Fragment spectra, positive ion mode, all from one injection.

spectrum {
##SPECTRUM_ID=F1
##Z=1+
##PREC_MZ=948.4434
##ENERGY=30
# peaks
mz[89.0597] = 100 [C4H9O2+]
mz[429.1179] = 83 [C22H21O9+]
mz[385.0917] = 60 [C20H17O8+]
mz[193.0495] = 55 [C10H9O4+]
mz[133.0858] = 47 [C6H13O3+]
mz[948.4419] = 26 [C44H70NO21+ (precursor)]
mz[237.0758] = 25 [C12H13O5+]
mz[149.0234] = 25 [C8H5O3+]
mz[473.1440] = 24 [C24H25O10+]
mz[87.0441] = 19 [C4H7O2+]
mz[341.0660] = 17 [C18H13O7+]
mz[177.1120] = 16 [C8H17O4+]
mz[110.0362] = 15 [C6H6O2+•]
mz[73.0289] = 14 [C3H5O2+]
mz[931.4159] = 13 [C44H67O21+]
mz[359.0760] = 11 [C18H15O8+]
mz[430.1215] = 11
mz[517.1703] = 9 [C26H29O11+]
mz[281.1021] = 7 [C14H17O6+]
mz[386.0952] = 6
mz[73.0652] = 5 [C4H9O+]
mz[117.0909] = 5 [C6H13O2+]
mz[561.1963] = 5
mz[913.4051] = 4 [C44H65O20+]
mz[221.1387] = 4 [C10H21O5+]
mz[313.0706] = 4 [C17H13O6+]
mz[219.0653] = 4
mz[131.0702] = 4
mz[325.1288] = 4
mz[932.4158] = 4
mz[474.1481] = 4
mz[297.0399] = 3
mz[102.0675] = 3
mz[88.0232] = 3
mz[80.0546] = 3
mz[605.2242] = 3
}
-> Ion C44H70NO21+, likely [M+NH4]+ of C44H66O21; structure open. (p = 0.78). Retention 11.8 min.

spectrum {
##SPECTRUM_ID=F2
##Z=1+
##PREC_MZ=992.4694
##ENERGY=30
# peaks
mz[89.0597] = 100 [C4H9O2+]
mz[429.1180] = 94 [C22H21O9+]
mz[385.0916] = 68 [C20H17O8+]
mz[193.0495] = 64 [C10H9O4+]
mz[992.4684] = 63 [C46H74NO22+ (precursor)]
mz[133.0858] = 55 [C6H13O3+]
mz[473.1437] = 33 [C24H25O10+]
mz[149.0234] = 27 [C8H5O3+]
mz[237.0756] = 27 [C12H13O5+]
mz[177.1120] = 23 [C8H17O4+]
mz[975.4424] = 22 [C46H71O22+]
mz[87.0441] = 20 [C4H7O2+]
mz[341.0659] = 19 [C18H13O7+]
mz[359.0760] = 13 [C18H15O8+]
mz[517.1699] = 12 [C26H29O11+]
mz[73.0288] = 11 [C3H5O2+]
mz[430.1211] = 10
mz[561.1971] = 10
mz[110.0363] = 9
mz[281.1018] = 9 [C14H17O6+]
mz[957.4333] = 7 [C46H69O21+]
mz[221.1386] = 7 [C10H21O5+]
mz[386.0956] = 6
mz[605.2237] = 6
mz[219.0656] = 6 [C12H11O4+]
mz[73.0653] = 6 [C4H9O+]
mz[976.4451] = 5
mz[117.0910] = 5 [C6H13O2+]
mz[474.1470] = 4
mz[325.1277] = 4 [C16H21O7+]
mz[313.0707] = 4
mz[131.0702] = 4
mz[194.0534] = 3
mz[297.0393] = 3
mz[649.2508] = 3
mz[283.1747] = 3
}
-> Ion C46H74NO22+, likely [M+NH4]+ of C46H70O22; structure open. (p = 0.80). Retention 11.8 min.

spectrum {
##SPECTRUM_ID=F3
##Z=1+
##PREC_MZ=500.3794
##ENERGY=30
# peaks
mz[59.0498] = 100 [C3H7O+]
mz[117.0910] = 36 [C6H13O2+]
mz[175.1329] = 19 [C9H19O3+]
mz[483.3531] = 17 [C24H51O9+]
mz[233.1750] = 9 [C12H25O4+]
mz[57.0341] = 7 [C3H5O+]
mz[89.0597] = 7 [C4H9O2+]
mz[206.0575] = 5
mz[73.0289] = 4 [C3H5O2+]
mz[193.0496] = 4
mz[500.3793] = 4 [C24H54NO9+ (precursor)]
mz[110.0362] = 4
mz[149.0234] = 4
mz[133.0859] = 4
mz[291.2169] = 3
mz[115.0754] = 3
mz[87.0441] = 3
mz[99.0806] = 2
mz[484.3558] = 2
mz[184.0445] = 2
mz[281.1015] = 2
}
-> Tentatively PPG (8), CC(O)COC(C)COC(C)COC(C)COC(C)COC(C)COC(C)COC(C)CO (C24H50O9, [M+NH4]+). (p = 0.70). Retention 11.9 min.
Possible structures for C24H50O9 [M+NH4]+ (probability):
  PPG (8), CC(O)COC(C)COC(C)COC(C)COC(C)COC(C)COC(C)COC(C)CO (70%)
  CC(O)COC(C)COC(C)COC(C)COCC(C)OCC(C)OCC(C)OCC(C)O (6%)
  not listed (24%)

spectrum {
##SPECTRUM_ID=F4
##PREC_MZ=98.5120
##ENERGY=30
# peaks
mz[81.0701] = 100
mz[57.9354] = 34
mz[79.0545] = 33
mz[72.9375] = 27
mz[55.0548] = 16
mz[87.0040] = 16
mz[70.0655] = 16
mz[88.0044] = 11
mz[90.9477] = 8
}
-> Not annotated. Retention 11.9 min.

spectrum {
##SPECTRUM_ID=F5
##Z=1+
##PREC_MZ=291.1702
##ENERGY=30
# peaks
mz[166.0862] = 100 [C9H12NO2+]
mz[167.0897] = 3
mz[291.1699] = 3 [C16H23N2O3+ (precursor)]
mz[106.0650] = 2
}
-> Tentative composition C16H23N2O3+. Likely class: Benzene and substituted derivatives. (p = 0.64). Retention 11.9 min.

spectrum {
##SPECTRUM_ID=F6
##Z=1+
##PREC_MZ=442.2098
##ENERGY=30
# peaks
mz[442.2104] = 100 [C25H29N3NaO3+ (precursor)]
mz[317.1263] = 26 [C18H18N2NaO2+]
mz[202.0839] = 20 [C10H13NNaO2+]
mz[313.1523] = 12 [C16H22N2NaO3+]
mz[188.0682] = 12 [C9H11NNaO2+]
mz[325.1530] = 9 [C17H22N2NaO3+]
mz[189.0766] = 5 [C9H12NNaO2+•]
mz[89.0598] = 5
mz[206.0578] = 5 [C12H9NNaO+]
mz[59.0497] = 5 [C3H7O+]
mz[130.0650] = 5 [C9H8N+]
mz[110.0364] = 4 [C6H6O2+•]
mz[73.0288] = 4 [C3H5O2+]
mz[146.0580] = 4 [C7H9NNaO+]
mz[147.0654] = 3
mz[184.0446] = 2
mz[133.0856] = 2
mz[318.1293] = 2
mz[87.0441] = 2 [C4H7O2+]
mz[162.0311] = 2
mz[193.0494] = 2
mz[101.0595] = 2 [C5H9O2+]
mz[177.1113] = 2
mz[149.0236] = 1 [C8H5O3+]
mz[281.1626] = 1 [C16H22N2NaO+]
mz[130.0503] = 1 [C5H8NO3+]
mz[350.1228] = 1
mz[88.0233] = 1
mz[319.1429] = 1
mz[190.0840] = 1
mz[203.0868] = 1
mz[109.1012] = 1
mz[69.0704] = 1
mz[221.0652] = 1
mz[84.0446] = 1
mz[117.0912] = 1
}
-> Ion C25H29N3NaO3+, likely [M+Na]+ of C25H29N3O3; structure open. (p = 0.74). Retention 11.9 min.

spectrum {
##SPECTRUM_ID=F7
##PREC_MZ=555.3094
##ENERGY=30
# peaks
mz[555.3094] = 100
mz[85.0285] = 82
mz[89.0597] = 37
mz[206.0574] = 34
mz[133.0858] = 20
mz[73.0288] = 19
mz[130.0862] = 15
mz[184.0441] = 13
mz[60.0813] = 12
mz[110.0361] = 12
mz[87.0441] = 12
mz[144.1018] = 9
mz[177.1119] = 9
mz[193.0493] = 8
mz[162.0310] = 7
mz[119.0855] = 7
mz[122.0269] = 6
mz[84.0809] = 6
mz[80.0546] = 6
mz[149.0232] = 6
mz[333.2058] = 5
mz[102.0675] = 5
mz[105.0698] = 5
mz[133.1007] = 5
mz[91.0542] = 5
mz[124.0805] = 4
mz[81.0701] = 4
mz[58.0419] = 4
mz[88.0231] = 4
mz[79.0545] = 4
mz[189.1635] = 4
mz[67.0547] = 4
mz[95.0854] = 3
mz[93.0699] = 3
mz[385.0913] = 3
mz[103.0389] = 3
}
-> Small ions: 144.1018 C7H14NO2+, 133.1007 C10H13+, 133.0858 C6H13O3+, 130.0862 C6H12NO2+, 119.0855 C9H11+, 105.0698 C8H9+, 91.0542 C7H7+, 89.0597 C4H9O2+, 87.0441 C4H7O2+, 85.0285 C4H5O2+, 84.0809 C5H10N+, 81.0701 C6H9+, 73.0288 C3H5O2+, 60.0813 C3H10N+. Tentative formulas, best first: C28H47N2O7S+ 0.22. Retention 11.9 min.

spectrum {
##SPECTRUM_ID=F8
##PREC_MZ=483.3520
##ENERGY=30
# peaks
mz[59.0498] = 100 [C3H7O+]
mz[162.1125] = 54
mz[117.0910] = 38 [C6H13O2+]
mz[206.0576] = 19
mz[175.1329] = 18 [C9H19O3+]
mz[89.0598] = 12 [C4H9O2+]
mz[233.1749] = 7 [C12H25O4+]
mz[184.0443] = 7
mz[57.0341] = 6 [C3H5O+]
mz[133.0860] = 6 [C6H13O3+]
mz[73.0289] = 4
mz[162.0315] = 4
mz[103.0390] = 4
mz[87.0442] = 4
mz[424.1788] = 4
mz[193.0495] = 3
mz[149.0233] = 3
mz[115.0751] = 3
mz[85.0286] = 2
mz[110.0363] = 2
mz[177.1123] = 2
mz[99.0807] = 2
mz[163.1166] = 2
mz[483.3550] = 2 [C24H51O9+ (precursor)]
}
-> [M+H]+ of C24H50O9; probably PPG (8), CC(O)COC(C)COC(C)COC(C)COC(C)COC(C)COC(C)COC(C)CO or a near isomer. (p = 0.86). Retention 11.9 min.
Possible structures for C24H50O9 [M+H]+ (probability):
  PPG (8), CC(O)COC(C)COC(C)COC(C)COC(C)COC(C)COC(C)COC(C)CO (46%)
  not listed (54%)

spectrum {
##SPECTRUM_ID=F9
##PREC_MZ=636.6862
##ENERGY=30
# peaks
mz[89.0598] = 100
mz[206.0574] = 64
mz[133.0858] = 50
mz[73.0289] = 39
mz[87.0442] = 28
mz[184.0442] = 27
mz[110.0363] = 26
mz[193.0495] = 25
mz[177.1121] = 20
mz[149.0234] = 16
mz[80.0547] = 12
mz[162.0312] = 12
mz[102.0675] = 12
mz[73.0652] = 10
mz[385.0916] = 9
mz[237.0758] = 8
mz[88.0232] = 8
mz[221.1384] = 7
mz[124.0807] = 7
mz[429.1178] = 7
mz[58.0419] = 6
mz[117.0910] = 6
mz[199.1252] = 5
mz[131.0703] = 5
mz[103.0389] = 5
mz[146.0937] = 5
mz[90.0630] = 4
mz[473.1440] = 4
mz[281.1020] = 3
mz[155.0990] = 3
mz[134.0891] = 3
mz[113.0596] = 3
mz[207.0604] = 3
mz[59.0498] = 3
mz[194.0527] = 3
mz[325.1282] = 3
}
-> Small ions: 133.0858 C6H13O3+, 117.0910 C6H13O2+, 89.0598 C4H9O2+, 87.0442 C4H7O2+, 73.0652 C4H9O+, 73.0289 C3H5O2+. The spectrum may be mixed. Retention 11.9 min.

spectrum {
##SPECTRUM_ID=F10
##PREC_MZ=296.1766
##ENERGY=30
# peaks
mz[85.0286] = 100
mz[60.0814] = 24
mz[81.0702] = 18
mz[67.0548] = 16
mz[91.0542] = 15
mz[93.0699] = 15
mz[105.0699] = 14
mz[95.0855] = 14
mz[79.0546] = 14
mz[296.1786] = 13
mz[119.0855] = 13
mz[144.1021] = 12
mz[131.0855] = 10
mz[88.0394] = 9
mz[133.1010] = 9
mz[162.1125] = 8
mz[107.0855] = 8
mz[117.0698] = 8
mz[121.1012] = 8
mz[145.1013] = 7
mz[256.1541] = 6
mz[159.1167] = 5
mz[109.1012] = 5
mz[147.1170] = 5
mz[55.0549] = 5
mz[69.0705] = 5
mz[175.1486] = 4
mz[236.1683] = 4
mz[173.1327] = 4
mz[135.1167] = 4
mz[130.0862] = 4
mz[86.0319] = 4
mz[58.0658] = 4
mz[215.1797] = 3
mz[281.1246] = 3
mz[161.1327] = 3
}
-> Reads as multiply charged ion. Another ion of the same compound would help confirm this. (p = 0.90). Retention 11.9 min.

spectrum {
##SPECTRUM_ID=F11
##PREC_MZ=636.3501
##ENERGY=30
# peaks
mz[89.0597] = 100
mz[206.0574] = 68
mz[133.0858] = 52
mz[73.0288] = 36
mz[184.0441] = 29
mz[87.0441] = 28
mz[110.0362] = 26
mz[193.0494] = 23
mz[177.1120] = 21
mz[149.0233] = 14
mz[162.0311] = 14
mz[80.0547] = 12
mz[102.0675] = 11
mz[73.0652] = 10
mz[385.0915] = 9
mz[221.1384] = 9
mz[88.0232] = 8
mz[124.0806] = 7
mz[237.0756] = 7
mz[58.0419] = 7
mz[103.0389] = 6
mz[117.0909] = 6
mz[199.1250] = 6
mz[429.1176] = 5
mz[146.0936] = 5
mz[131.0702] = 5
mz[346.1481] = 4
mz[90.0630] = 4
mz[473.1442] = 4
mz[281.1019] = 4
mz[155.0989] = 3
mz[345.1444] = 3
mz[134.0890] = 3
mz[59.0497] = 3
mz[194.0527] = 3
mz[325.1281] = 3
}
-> Small ions: 133.0858 C6H13O3+, 117.0909 C6H13O2+, 103.0389 C4H7O3+, 89.0597 C4H9O2+, 87.0441 C4H7O2+, 73.0652 C4H9O+, 73.0288 C3H5O2+. Tentative formulas, best first: C35H51NNaO8+ 0.11. The spectrum may be mixed. Retention 11.9 min.

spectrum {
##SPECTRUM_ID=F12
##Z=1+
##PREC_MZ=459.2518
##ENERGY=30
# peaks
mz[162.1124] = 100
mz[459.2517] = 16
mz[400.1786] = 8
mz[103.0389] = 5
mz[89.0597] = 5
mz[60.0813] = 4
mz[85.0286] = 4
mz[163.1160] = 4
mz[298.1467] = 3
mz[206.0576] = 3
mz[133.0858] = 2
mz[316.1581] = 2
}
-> Tentative formulas, best first: C22H39N2O6S+ 0.83. The first would be C22H38N2O6S as [M+H]+. If C22H39N2O6S+: fragments: 400.1786 C19H30NO6S+, 162.1124 C7H16NO3+, 103.0389 C4H7O3+, 85.0286 C4H5O2+, 60.0813 C3H10N+. Retention 11.9 min.

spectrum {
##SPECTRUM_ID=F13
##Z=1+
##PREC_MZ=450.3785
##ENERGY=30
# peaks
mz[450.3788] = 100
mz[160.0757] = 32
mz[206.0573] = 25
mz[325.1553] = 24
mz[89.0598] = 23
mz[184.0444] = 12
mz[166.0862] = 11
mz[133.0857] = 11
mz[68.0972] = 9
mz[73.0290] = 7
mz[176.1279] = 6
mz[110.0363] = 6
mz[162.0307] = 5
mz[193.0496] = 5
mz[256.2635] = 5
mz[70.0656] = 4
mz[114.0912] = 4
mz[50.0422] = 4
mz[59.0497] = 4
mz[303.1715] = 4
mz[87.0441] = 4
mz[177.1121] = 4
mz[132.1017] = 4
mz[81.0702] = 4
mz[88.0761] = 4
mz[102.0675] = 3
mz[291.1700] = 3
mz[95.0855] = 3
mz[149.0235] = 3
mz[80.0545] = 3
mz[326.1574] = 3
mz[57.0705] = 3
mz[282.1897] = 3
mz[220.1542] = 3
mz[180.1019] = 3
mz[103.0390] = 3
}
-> Tentative composition C24H52NO6+. This scan alone may not settle the call. Retention 11.9 min.

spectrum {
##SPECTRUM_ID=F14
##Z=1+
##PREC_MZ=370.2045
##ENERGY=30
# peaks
mz[370.2045] = 100 [C19H32NO4S+ (precursor)]
mz[132.0114] = 40 [C4H6NO2S+]
mz[310.1839] = 21 [C17H28NO2S+]
mz[324.1995] = 20 [C18H30NO2S+]
mz[89.0599] = 13
mz[147.0651] = 11 [C6H11O4+]
mz[116.0711] = 9 [C5H10NO2+]
mz[95.0858] = 8 [C7H11+]
mz[81.0703] = 8 [C6H9+]
mz[93.0697] = 7 [C7H9+]
mz[110.0364] = 7 [C6H6O2+•]
mz[119.0863] = 6 [C9H11+]
mz[133.0859] = 6
mz[69.0706] = 6 [C5H9+]
mz[189.1629] = 6 [C14H21+]
mz[264.1777] = 5 [C16H26NS+]
mz[193.0503] = 5 [C10H9O4+]
mz[86.0065] = 5 [C3H4NS+]
mz[116.1136] = 5
mz[133.1013] = 4 [C10H13+]
mz[181.2337] = 4
}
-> Ion C19H32NO4S+, likely [M+H]+ of C19H31NO4S; structure open. This scan alone may not settle the call. (p = 0.85). Retention 12.0 min.
Possible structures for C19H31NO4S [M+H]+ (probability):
  CCCCCCCC=CC=CC=CC(CC(=O)O)SCC(N)C(=O)O (in silico) (13%)
  not listed (87%)

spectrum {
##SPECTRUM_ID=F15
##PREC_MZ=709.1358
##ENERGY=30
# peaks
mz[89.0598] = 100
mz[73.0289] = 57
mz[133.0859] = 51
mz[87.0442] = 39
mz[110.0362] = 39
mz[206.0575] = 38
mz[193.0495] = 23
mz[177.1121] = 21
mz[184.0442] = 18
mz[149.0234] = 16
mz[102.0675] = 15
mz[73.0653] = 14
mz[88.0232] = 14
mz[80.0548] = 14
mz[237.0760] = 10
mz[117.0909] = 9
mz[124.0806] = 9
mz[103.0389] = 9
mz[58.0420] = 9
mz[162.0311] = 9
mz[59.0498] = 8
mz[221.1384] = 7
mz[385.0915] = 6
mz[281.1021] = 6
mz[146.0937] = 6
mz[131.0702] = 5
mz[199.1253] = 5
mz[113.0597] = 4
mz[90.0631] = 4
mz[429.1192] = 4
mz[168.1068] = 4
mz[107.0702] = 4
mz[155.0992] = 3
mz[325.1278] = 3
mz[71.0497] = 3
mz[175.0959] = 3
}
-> Small ions: 133.0859 C6H13O3+, 131.0702 C6H11O3+, 117.0909 C6H13O2+, 103.0389 C4H7O3+, 89.0598 C4H9O2+, 87.0442 C4H7O2+, 73.0653 C4H9O+, 73.0289 C3H5O2+, 59.0498 C3H7O+. Retention 12.0 min.

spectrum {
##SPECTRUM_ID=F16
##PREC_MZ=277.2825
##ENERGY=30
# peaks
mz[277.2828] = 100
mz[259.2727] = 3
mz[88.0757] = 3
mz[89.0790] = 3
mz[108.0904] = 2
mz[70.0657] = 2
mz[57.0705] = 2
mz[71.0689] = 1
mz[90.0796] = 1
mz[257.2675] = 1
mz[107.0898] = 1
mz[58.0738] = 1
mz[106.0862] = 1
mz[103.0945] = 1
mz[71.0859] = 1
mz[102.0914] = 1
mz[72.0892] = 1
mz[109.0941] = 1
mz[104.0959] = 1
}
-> Precursor loses H2O to 259.2727. Small ions: 71.0859 C5H11+, 70.0657 C4H8N+, 57.0705 C4H9+. Retention 12.0 min.

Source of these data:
Instrument: Thermo Scientific Q Exactive Plus
